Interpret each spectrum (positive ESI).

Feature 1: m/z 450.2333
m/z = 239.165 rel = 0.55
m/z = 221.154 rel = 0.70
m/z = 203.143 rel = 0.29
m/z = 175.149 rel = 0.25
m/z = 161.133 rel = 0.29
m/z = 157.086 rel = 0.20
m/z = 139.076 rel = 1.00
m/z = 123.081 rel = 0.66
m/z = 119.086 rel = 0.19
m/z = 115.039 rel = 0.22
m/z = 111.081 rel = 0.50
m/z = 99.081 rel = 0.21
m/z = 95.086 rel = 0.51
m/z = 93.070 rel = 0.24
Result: C20H36NO10+; most likely C20H32O10 as [M+NH4]+. No structure assigned. tR 3.3 min.
Annotated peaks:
  m/z 239.165 C14H23O3+
  m/z 221.154 C14H21O2+
  m/z 203.143 C14H19O+
  m/z 175.149 C13H19+
  m/z 161.133 C12H17+
  m/z 157.086 C8H13O3+
  m/z 139.076 C8H11O2+
  m/z 123.081 C8H11O+
  m/z 119.086 C9H11+
  m/z 115.039 C5H7O3+
  m/z 111.081 C7H11O+
  m/z 99.081 C6H11O+
  m/z 95.086 C7H11+
  m/z 93.070 C7H9+

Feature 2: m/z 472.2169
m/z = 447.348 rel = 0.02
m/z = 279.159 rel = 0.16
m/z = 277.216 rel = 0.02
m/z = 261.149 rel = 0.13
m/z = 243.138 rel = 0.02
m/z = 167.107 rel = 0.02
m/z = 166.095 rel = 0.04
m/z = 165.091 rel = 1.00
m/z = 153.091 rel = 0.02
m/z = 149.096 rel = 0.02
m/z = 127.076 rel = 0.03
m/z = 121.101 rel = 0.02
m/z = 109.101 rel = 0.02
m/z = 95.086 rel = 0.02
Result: Likely alpha-CEHC glucuronide, Cc1c(C)c2c(c(C)c1OC1OC(C(=O)O)C(O)C(O)C1O)CCC(C)(CCC(=O)O)O2 or a close isomer (C22H30O10, [M+NH4]+). Likely class: Organooxygen compounds. tR 3.3 min.
Candidates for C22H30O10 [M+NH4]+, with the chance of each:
  alpha-CEHC glucuronide, Cc1c(C)c2c(c(C)c1OC1OC(C(=O)O)C(O)C(O)C1O)CCC(C)(CCC(=O)O)O2: 0.36
  not listed: 0.64
Annotated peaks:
  m/z 279.159 C16H23O4+
  m/z 261.149 C16H21O3+
  m/z 165.091 C10H13O2+

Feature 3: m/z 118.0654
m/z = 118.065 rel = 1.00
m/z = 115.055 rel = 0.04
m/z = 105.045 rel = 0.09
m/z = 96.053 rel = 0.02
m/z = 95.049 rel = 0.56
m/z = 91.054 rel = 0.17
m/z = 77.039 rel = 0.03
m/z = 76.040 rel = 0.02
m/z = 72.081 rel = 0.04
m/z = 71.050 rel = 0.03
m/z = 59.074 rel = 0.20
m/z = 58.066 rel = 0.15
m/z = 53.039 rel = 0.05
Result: Composition C8H8N+; not identified further. tR 3.5 min.

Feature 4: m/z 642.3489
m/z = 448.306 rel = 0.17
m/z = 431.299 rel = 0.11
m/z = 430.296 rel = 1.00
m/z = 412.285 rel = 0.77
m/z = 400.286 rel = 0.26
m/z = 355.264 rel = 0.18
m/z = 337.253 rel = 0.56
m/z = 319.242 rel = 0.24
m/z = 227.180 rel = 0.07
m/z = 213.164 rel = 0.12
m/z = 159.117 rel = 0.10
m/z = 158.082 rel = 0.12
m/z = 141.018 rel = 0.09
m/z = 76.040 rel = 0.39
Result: Tentatively CC(CCC(=O)NCC(=O)O)C1CCC2C3C(O)CC4CC(OC5OC(C(=O)O)C(O)C(O)C5O)CCC4(C)C3CC(O)C12C or a related isomer (C32H51NO12, [M+H]+). Likely class: Steroids and steroid derivatives. tR 3.5 min.
Candidates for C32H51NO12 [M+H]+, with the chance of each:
  CC(CCC(=O)NCC(=O)O)C1CCC2C3C(O)CC4CC(OC5OC(C(=O)O)C(O)C(O)C5O)CCC4(C)C3CC(O)C12C: 0.09
  CC(CCC(=O)NCC(=O)O)C1CCC2C3CCC4CC(OC5OC(C(=O)O)C(O)C(O)C5O)CC(O)C4(C)C3CC(O)C12C: 0.04
  CC(CCC(=O)NCC(=O)O)C1CCC2C3C(O)CC4CC(O)CCC4(C)C3CC(OC3OC(C(=O)O)C(O)C(O)C3O)C12C (in silico): 0.03
  not listed: 0.84
Annotated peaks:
  m/z 448.306 C26H42NO5+
  m/z 430.296 C26H40NO4+
  m/z 412.285 C26H38NO3+
  m/z 400.286 C25H38NO3+
  m/z 355.264 C24H35O2+
  m/z 337.253 C24H33O+
  m/z 319.242 C24H31+
  m/z 227.180 C17H23+
  m/z 213.164 C16H21+
  m/z 159.117 C12H15+
  m/z 158.082 C7H12NO3+
  m/z 141.018 C6H5O4+
  m/z 76.040 C2H6NO2+

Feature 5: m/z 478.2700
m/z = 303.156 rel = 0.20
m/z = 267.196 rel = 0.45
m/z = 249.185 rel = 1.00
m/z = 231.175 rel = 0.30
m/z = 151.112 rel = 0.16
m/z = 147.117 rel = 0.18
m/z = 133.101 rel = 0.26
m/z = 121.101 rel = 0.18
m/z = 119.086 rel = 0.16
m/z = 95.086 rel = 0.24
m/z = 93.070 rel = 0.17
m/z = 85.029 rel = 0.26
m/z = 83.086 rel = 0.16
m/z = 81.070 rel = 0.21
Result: Ranked ion formulas (unconfirmed): C28H36N3O4+ (score 0.17, explains 100%). By mass alone: 147.117 C11H15+, 133.101 C10H13+, 121.101 C9H13+, 119.086 C9H11+, 95.086 C7H11+, 93.070 C7H9+, 85.029 C4H5O2+, 83.086 C6H11+, 81.070 C6H9+. tR 3.5 min.

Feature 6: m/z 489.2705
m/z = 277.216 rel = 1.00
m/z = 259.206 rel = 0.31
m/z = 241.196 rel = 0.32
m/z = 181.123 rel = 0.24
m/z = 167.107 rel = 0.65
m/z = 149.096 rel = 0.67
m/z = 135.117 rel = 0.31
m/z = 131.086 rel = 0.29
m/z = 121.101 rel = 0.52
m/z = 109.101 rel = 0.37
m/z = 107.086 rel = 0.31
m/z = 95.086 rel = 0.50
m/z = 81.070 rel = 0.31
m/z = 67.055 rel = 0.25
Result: C24H41O10+; most likely C24H40O10 as [M+H]+. No structure assigned. Likely class: Fatty Acyls. tR 3.3 min.
Annotated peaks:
  m/z 277.216 C18H29O2+
  m/z 259.206 C18H27O+
  m/z 241.196 C18H25+
  m/z 181.123 C11H17O2+
  m/z 167.107 C10H15O2+
  m/z 149.096 C10H13O+
  m/z 135.117 C10H15+
  m/z 131.086 C10H11+
  m/z 121.101 C9H13+
  m/z 109.101 C8H13+
  m/z 107.086 C8H11+
  m/z 95.086 C7H11+
  m/z 81.070 C6H9+
  m/z 67.055 C5H7+

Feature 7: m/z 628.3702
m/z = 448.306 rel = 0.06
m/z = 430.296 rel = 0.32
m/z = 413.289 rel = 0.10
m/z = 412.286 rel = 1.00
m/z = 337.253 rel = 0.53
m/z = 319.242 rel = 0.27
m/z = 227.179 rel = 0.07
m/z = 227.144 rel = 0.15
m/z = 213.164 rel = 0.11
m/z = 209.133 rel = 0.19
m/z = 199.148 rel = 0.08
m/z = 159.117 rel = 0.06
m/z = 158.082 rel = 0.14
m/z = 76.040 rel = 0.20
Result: C32H54NO11+; most likely C32H53NO11 as [M+H]+. No structure assigned. Likely class: Steroids and steroid derivatives. tR 3.5 min.
Candidates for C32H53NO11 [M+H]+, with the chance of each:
  CC(CCC(=O)NCC(=O)O)C1CCC2C3C(O)CC4CC(OC5OC(CO)C(O)C(O)C5O)CCC4(C)C3CC(O)C12C (in silico): 0.08
  CC(CCC(=O)NCC(=O)O)C1CCC2C3C(O)CC4CC(O)CCC4(C)C3CC(OC3OC(CO)C(O)C(O)C3O)C12C (in silico): 0.03
  not listed: 0.89
Annotated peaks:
  m/z 448.306 C26H42NO5+
  m/z 430.296 C26H40NO4+
  m/z 337.253 C24H33O+
  m/z 319.242 C24H31+
  m/z 227.179 C17H23+
  m/z 227.144 C16H19O+
  m/z 213.164 C16H21+
  m/z 209.133 C16H17+
  m/z 199.148 C15H19+
  m/z 159.117 C12H15+
  m/z 158.082 C7H12NO3+
  m/z 76.040 C2H6NO2+

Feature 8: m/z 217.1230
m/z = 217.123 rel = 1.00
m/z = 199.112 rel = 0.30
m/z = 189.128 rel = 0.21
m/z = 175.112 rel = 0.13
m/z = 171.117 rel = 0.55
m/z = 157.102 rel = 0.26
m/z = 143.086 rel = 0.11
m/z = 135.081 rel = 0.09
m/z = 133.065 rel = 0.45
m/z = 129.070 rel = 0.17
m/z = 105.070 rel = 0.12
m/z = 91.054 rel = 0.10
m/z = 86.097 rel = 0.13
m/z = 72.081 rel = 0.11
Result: Neutral losses: H2O to 199.112, CO to 189.128, CH2O2 to 171.117, C2H4O2 to 157.102. By mass alone: 171.117 C13H15+, 157.102 C12H13+, 143.086 C11H11+, 129.070 C10H9+, 105.070 C8H9+, 91.054 C7H7+, 86.097 C5H12N+, 72.081 C4H10N+. Possible markers: 91.054 (benzyl or tropylium), 86.097 (leucine or isoleucine immonium). tR 3.4 min.

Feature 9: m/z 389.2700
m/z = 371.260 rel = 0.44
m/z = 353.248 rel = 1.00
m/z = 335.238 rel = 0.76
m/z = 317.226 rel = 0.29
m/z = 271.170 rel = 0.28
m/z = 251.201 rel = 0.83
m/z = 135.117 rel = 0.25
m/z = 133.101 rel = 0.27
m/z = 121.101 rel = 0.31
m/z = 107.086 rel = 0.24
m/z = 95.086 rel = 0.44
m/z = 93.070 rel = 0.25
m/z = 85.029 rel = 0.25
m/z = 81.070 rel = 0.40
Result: Tentatively 7-Ketodeoxycholic acid, CC(CCC(=O)O)C1CCC2C3C(=O)CC4CC(O)CCC4(C)C3CC(O)C12C (C24H38O5, [M+H-H2O]+). tR 3.5 min.
Candidates, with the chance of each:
  7-Ketodeoxycholic acid, CC(CCC(=O)O)C1CCC2C3C(=O)CC4CC(O)CCC4(C)C3CC(O)C12C as [M+H-H2O]+: 0.69
  9(11),(5beta)-Cholenic acid-3alpha-ol-12-one, CC(CCC(=O)O)C1CCC2C3CCC4CC(O)CCC4(C)C3=CC(=O)C12C as [M+H]+: 0.04
  not listed: 0.27
Annotated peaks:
  m/z 371.260 C24H35O3+ (H2O lost)
  m/z 353.248 C24H33O2+ (2 H2O lost)
  m/z 335.238 C24H31O+ (3 H2O lost)
  m/z 317.226 C24H29+ (H8O4 lost)
  m/z 271.170 C18H23O2+
  m/z 251.201 C16H27O2+
  m/z 135.117 C10H15+
  m/z 133.101 C10H13+
  m/z 121.101 C9H13+
  m/z 107.086 C8H11+
  m/z 95.086 C7H11+
  m/z 93.070 C7H9+
  m/z 85.029 C4H5O2+
  m/z 81.070 C6H9+

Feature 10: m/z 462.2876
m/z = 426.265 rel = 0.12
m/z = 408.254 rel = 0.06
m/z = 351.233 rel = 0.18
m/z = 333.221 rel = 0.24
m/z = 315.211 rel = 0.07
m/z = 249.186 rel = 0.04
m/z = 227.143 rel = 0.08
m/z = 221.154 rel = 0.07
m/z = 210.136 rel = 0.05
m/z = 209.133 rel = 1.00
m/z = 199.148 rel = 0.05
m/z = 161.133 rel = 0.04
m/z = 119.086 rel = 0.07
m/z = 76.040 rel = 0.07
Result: C26H40NO6+; most likely C26H39NO6 as [M+H]+. No structure assigned. Likely class: Steroids and steroid derivatives. tR 3.4 min.
Candidates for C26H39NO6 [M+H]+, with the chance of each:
  CC(CCC(=O)NCC(=O)O)C1CCC2C3C(O)CC4=CC(=O)CCC4(C)C3CC(O)C12C (in silico): 0.10
  not listed: 0.90
Annotated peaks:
  m/z 426.265 C26H36NO4+ (2 H2O lost)
  m/z 408.254 C26H34NO3+ (3 H2O lost)
  m/z 351.233 C24H31O2+
  m/z 333.221 C24H29O+
  m/z 315.211 C24H27+
  m/z 249.186 C16H25O2+
  m/z 227.143 C16H19O+
  m/z 221.154 C14H21O2+
  m/z 209.133 C16H17+
  m/z 199.148 C15H19+
  m/z 161.133 C12H17+
  m/z 119.086 C9H11+
  m/z 76.040 C2H6NO2+

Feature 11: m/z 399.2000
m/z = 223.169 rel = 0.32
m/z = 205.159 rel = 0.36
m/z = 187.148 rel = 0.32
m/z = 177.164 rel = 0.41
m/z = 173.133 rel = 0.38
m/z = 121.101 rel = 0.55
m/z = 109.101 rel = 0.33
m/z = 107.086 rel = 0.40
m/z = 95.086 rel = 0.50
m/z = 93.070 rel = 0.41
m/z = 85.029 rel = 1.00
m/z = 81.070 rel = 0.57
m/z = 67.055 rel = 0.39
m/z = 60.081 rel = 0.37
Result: Best ion formula, uncertain: C20H31O8+. This scan alone may not settle the call. tR 3.4 min.
Annotated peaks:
  m/z 223.169 C14H23O2+
  m/z 205.159 C14H21O+
  m/z 187.148 C14H19+
  m/z 177.164 C13H21+
  m/z 173.133 C13H17+
  m/z 121.101 C9H13+
  m/z 109.101 C8H13+
  m/z 107.086 C8H11+
  m/z 95.086 C7H11+
  m/z 93.070 C7H9+
  m/z 85.029 C4H5O2+
  m/z 81.070 C6H9+
  m/z 67.055 C5H7+

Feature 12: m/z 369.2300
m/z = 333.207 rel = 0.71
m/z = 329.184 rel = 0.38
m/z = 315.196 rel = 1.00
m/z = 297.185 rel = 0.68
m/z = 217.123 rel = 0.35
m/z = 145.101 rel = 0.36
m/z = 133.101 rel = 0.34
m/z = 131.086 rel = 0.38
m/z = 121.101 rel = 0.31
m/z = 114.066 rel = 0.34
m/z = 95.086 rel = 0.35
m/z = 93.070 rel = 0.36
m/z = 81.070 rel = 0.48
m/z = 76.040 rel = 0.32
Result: Ranked ion formulas (unconfirmed): C21H29N4O2+ (score 0.37, explains 95%). By mass alone: 145.101 C11H13+, 133.101 C10H13+, 131.086 C10H11+, 121.101 C9H13+, 95.086 C7H11+, 93.070 C7H9+, 81.070 C6H9+, 76.040 C2H6NO2+. tR 3.5 min.

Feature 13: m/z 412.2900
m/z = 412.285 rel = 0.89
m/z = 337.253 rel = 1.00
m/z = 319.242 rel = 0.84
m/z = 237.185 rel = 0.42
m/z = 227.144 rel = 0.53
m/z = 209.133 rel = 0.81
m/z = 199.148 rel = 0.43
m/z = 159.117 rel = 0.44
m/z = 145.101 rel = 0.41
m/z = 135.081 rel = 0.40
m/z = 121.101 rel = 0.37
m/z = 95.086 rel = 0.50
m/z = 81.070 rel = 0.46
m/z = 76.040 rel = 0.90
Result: By mass alone: 159.117 C12H15+, 145.101 C11H13+, 121.101 C9H13+, 95.086 C7H11+, 81.070 C6H9+, 76.040 C2H6NO2+. tR 3.5 min.

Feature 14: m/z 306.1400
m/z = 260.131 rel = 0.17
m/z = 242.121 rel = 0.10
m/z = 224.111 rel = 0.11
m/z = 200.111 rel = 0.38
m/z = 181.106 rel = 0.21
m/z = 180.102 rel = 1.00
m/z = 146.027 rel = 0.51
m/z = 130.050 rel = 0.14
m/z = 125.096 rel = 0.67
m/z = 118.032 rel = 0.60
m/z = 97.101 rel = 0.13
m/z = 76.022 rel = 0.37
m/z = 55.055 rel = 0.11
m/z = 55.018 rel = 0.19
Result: By mass alone: 97.101 C7H13+, 55.055 C4H7+, 55.018 C3H3O+. tR 3.3 min.

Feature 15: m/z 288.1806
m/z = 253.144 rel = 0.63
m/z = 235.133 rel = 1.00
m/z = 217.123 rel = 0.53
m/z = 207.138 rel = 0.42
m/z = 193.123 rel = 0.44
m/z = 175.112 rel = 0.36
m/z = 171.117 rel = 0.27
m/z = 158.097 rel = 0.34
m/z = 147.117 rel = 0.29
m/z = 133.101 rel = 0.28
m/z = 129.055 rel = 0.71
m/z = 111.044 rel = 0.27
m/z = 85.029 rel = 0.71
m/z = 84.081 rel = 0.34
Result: Best ion formula, uncertain: C14H26NO5+. tR 3.4 min.
Annotated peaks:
  m/z 253.144 C14H21O4+ (H2O + NH3 lost)
  m/z 235.133 C14H19O3+ (2 H2O + NH3 lost)
  m/z 217.123 C14H17O2+ (H9NO3 lost)
  m/z 207.138 C13H19O2+ (CH7NO3 lost)
  m/z 193.123 C12H17O2+ (C2H9NO3 lost)
  m/z 175.112 C12H15O+
  m/z 171.117 C13H15+
  m/z 158.097 C11H12N+
  m/z 147.117 C11H15+
  m/z 133.101 C10H13+
  m/z 129.055 C6H9O3+
  m/z 111.044 C6H7O2+
  m/z 85.029 C4H5O2+

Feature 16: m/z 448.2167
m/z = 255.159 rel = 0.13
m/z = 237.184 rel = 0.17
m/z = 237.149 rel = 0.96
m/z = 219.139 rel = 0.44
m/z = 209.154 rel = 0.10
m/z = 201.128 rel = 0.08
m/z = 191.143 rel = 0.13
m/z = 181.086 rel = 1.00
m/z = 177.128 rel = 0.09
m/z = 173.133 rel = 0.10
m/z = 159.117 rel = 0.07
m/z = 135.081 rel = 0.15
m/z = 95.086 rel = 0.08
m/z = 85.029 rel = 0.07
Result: Best ion formula, uncertain: C20H34NO10+. tR 3.4 min.
Annotated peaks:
  m/z 255.159 C14H23O4+
  m/z 237.184 C15H25O2+
  m/z 237.149 C14H21O3+
  m/z 219.139 C14H19O2+
  m/z 209.154 C13H21O2+
  m/z 201.128 C14H17O+
  m/z 191.143 C13H19O+
  m/z 181.086 C10H13O3+
  m/z 177.128 C12H17O+
  m/z 173.133 C13H17+
  m/z 159.117 C12H15+
  m/z 135.081 C9H11O+
  m/z 95.086 C7H11+
  m/z 85.029 C4H5O2+

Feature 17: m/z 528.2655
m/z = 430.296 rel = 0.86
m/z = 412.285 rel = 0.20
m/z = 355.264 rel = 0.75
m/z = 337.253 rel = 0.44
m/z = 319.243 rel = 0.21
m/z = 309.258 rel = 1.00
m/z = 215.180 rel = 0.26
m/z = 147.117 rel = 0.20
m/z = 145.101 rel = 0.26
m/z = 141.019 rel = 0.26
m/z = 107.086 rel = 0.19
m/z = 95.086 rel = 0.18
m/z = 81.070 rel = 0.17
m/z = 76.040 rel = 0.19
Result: C26H42NO8S+; most likely C26H41NO8S as [M+H]+. No structure assigned. tR 3.6 min.
Candidates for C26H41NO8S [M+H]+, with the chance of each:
  CC(CCC(=O)NCC(=O)O)C1CCC2C3CCC4CC(OS(=O)(=O)O)CCC4(C)C3CC(=O)C12C (in silico): 0.12
  not listed: 0.88
Annotated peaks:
  m/z 430.296 C26H40NO4+ (H2O4S lost)
  m/z 355.264 C24H35O2+
  m/z 337.253 C24H33O+
  m/z 319.243 C24H31+
  m/z 309.258 C23H33+
  m/z 215.180 C16H23+
  m/z 147.117 C11H15+
  m/z 145.101 C11H13+
  m/z 141.019 C6H5O4+
  m/z 107.086 C8H11+
  m/z 95.086 C7H11+
  m/z 81.070 C6H9+
  m/z 76.040 C2H6NO2+

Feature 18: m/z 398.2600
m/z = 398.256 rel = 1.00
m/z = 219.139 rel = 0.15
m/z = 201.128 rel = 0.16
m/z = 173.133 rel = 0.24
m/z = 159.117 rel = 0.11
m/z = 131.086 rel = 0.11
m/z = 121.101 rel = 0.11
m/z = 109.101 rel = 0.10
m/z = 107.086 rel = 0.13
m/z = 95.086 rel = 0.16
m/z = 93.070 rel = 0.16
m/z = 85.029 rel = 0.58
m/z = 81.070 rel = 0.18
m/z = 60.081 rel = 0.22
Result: By mass alone: 173.133 C13H17+, 159.117 C12H15+, 131.086 C10H11+, 121.101 C9H13+, 109.101 C8H13+, 107.086 C8H11+, 95.086 C7H11+, 93.070 C7H9+, 85.029 C4H5O2+, 81.070 C6H9+, 60.081 C3H10N+. Possible markers: 85.029 (the acylcarnitine marker). tR 3.4 min.

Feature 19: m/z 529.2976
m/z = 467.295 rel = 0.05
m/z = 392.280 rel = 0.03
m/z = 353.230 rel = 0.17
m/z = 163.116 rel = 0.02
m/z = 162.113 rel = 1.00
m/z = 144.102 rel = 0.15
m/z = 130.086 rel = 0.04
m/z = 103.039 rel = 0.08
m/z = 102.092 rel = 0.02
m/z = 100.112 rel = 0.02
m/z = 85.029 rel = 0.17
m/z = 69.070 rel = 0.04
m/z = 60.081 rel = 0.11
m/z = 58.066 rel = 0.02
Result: By mass alone: 103.039 C4H7O3+, 85.029 C4H5O2+, 60.081 C3H10N+. Possible markers: 85.029 (the acylcarnitine marker). tR 3.5 min.

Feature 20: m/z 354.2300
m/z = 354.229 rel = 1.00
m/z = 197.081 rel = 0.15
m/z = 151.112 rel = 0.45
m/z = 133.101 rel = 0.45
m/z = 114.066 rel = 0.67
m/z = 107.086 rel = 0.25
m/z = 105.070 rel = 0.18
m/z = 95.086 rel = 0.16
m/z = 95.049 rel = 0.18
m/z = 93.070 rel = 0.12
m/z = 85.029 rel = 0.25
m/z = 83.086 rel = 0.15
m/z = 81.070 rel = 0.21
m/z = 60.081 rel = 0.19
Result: C19H32NO5+; most likely C19H31NO5 as [M+H]+. No structure assigned. Likely class: Fatty Acyls. tR 3.5 min.
Candidates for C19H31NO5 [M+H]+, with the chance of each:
  CCC=CCC1C(=O)CCC1CC(=O)OC(CC(=O)[O-])C[N+](C)(C)C (in silico): 0.18
  not listed: 0.82
Annotated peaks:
  m/z 354.229 C19H32NO5+ (precursor)
  m/z 197.081 C10H13O4+
  m/z 151.112 C10H15O+
  m/z 133.101 C10H13+
  m/z 107.086 C8H11+
  m/z 105.070 C8H9+
  m/z 95.086 C7H11+
  m/z 95.049 C6H7O+
  m/z 93.070 C7H9+
  m/z 85.029 C4H5O2+
  m/z 83.086 C6H11+
  m/z 81.070 C6H9+
  m/z 60.081 C3H10N+

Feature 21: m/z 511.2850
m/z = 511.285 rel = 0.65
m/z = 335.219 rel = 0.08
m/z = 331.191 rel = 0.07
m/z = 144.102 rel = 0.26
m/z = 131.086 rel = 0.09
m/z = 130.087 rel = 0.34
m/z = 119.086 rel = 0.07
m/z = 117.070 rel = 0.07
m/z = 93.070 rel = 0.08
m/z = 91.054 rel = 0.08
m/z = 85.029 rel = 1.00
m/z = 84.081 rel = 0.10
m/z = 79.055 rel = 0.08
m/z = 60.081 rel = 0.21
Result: Ranked ion formulas (unconfirmed): C22H43N2O11+ (score 0.16, explains 100%). By mass alone: 144.102 C7H14NO2+, 131.086 C10H11+, 119.086 C9H11+, 117.070 C9H9+, 93.070 C7H9+, 91.054 C7H7+, 85.029 C4H5O2+, 84.081 C5H10N+, 79.055 C6H7+, 60.081 C3H10N+. Possible markers: 85.029 (the acylcarnitine marker). tR 3.5 min.

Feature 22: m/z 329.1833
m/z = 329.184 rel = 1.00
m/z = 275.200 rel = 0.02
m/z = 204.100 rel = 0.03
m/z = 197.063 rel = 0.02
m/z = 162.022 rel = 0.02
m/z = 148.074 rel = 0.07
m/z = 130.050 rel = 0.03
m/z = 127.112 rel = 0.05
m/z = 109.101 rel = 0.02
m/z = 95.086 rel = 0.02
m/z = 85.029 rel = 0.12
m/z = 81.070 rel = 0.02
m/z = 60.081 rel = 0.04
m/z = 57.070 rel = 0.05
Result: By mass alone: 130.050 C5H8NO3+, 109.101 C8H13+, 95.086 C7H11+, 85.029 C4H5O2+, 81.070 C6H9+, 60.081 C3H10N+, 57.070 C4H9+. Possible markers: 85.029 (the acylcarnitine marker). tR 3.5 min.

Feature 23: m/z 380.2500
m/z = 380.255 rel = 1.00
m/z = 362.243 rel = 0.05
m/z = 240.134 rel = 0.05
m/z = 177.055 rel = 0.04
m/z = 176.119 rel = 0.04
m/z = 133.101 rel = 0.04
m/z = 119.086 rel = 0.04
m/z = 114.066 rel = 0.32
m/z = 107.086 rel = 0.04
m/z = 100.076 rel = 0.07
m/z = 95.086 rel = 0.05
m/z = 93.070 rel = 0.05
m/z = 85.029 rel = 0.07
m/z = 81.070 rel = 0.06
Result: By mass alone: 133.101 C10H13+, 119.086 C9H11+, 107.086 C8H11+, 95.086 C7H11+, 93.070 C7H9+, 85.029 C4H5O2+, 81.070 C6H9+. tR 3.4 min.

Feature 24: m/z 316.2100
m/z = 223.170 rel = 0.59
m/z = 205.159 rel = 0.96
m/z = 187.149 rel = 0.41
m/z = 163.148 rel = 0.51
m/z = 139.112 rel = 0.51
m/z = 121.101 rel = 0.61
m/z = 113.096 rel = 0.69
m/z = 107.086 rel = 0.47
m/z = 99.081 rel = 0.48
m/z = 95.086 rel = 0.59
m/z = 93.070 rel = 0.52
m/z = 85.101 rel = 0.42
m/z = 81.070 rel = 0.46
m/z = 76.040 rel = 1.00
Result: Tentatively the lipid FA 14:1;O2 amide of glycine (C16H29NO5, [M+H]+). tR 3.3 min.
Annotated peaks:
  m/z 223.170 C14H23O2+ (C2H7NO3 lost)
  m/z 205.159 C14H21O+
  m/z 187.149 C14H19+
  m/z 163.148 C12H19+
  m/z 139.112 C9H15O+
  m/z 121.101 C9H13+
  m/z 113.096 C7H13O+
  m/z 107.086 C8H11+
  m/z 99.081 C6H11O+
  m/z 95.086 C7H11+
  m/z 93.070 C7H9+
  m/z 85.101 C6H13+
  m/z 81.070 C6H9+
  m/z 76.040 C2H6NO2+

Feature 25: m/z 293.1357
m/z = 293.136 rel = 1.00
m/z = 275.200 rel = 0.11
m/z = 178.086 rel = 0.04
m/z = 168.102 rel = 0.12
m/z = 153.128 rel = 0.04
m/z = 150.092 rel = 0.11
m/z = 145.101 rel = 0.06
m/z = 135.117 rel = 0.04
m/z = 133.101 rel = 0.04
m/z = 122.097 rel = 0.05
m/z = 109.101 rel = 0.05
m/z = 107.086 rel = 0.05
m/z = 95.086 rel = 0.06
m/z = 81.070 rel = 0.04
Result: C14H22NaO5+; most likely C14H22O5 as [M+Na]+. No structure assigned. tR 3.4 min.
Annotated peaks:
  m/z 293.136 C14H22NaO5+ (precursor)
  m/z 153.128 C10H17O+
  m/z 145.101 C11H13+
  m/z 135.117 C10H15+
  m/z 133.101 C10H13+
  m/z 109.101 C8H13+
  m/z 107.086 C8H11+
  m/z 95.086 C7H11+
  m/z 81.070 C6H9+

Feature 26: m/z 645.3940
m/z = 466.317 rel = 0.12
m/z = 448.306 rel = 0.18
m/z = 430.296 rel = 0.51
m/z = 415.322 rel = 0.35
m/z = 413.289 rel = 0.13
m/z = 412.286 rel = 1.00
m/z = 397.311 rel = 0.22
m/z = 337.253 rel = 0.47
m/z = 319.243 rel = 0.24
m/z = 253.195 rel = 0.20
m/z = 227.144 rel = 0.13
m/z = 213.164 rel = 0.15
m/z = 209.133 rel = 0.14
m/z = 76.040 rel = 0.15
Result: C32H57N2O11+; most likely C32H53NO11 as [M+NH4]+. No structure assigned. Likely class: Steroids and steroid derivatives. This scan alone may not settle the call. tR 3.5 min.
Annotated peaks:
  m/z 466.317 C26H44NO6+
  m/z 448.306 C26H42NO5+
  m/z 415.322 C27H43O3+
  m/z 337.253 C24H33O+
  m/z 319.243 C24H31+
  m/z 253.195 C19H25+
  m/z 227.144 C16H19O+
  m/z 213.164 C16H21+
  m/z 209.133 C16H17+
  m/z 76.040 C2H6NO2+

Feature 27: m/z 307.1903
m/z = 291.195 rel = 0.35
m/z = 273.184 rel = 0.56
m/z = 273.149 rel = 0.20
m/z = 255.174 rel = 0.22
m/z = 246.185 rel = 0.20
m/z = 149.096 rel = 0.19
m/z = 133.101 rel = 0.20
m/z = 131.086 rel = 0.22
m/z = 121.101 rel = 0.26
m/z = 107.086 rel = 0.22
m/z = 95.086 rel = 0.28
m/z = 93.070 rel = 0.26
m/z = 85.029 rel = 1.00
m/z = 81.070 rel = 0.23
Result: Best ion formula, uncertain: C18H27O4+. tR 3.5 min.
Annotated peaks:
  m/z 273.149 C17H21O3+ (CH6O lost)
  m/z 149.096 C10H13O+
  m/z 133.101 C10H13+
  m/z 131.086 C10H11+
  m/z 121.101 C9H13+
  m/z 107.086 C8H11+
  m/z 95.086 C7H11+
  m/z 93.070 C7H9+
  m/z 85.029 C4H5O2+
  m/z 81.070 C6H9+

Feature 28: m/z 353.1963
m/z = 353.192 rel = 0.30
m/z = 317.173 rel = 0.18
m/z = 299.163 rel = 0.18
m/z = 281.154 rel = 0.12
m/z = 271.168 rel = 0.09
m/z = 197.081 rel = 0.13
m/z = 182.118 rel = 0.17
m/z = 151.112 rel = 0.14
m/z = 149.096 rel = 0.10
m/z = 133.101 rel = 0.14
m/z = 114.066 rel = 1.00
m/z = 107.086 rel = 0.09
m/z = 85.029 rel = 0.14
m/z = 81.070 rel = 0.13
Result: Best ion formula, uncertain: C19H29O6+. tR 3.5 min.

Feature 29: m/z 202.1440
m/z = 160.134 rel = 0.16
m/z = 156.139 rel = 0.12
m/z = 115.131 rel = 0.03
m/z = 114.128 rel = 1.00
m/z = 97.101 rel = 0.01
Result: [M+H]+ of C10H19NO3, probably N-Acetylaminooctanoic acid, CCCCCCC(NC(C)=O)C(=O)O. Likely class: Carboxylic acids and derivatives. tR 3.3 min.
Candidates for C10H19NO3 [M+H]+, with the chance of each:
  N-Acetylaminooctanoic acid, CCCCCCC(NC(C)=O)C(=O)O: 0.73
  not listed: 0.27
Annotated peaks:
  m/z 160.134 C8H18NO2+ (C2H2O lost)
  m/z 156.139 C9H18NO+ (CH2O2 lost)
  m/z 114.128 C7H16N+ (C3H4O3 lost)

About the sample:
Organism: Homo sapiens
Acquired on: Q Exactive
Extract: methanol
Clinical group: healthy
Material: urine
Method: C18 positive ESI, Q Exactive
Project: Amerindians UrbanizationGradient
Repository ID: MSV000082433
